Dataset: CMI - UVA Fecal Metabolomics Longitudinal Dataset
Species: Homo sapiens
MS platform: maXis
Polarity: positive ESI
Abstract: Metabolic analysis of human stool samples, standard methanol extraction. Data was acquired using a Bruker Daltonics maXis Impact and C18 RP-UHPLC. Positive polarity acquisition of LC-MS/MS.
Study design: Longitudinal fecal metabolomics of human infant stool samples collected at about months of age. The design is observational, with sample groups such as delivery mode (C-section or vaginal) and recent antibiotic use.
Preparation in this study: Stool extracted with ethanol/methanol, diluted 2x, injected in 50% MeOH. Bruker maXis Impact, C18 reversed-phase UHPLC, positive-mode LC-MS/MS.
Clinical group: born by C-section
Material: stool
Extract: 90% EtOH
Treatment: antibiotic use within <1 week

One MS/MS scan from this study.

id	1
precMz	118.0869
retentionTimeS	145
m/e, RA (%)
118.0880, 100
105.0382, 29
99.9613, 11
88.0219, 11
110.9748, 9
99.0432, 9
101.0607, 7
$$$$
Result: Best ion formula, uncertain: C5H12NO2+.
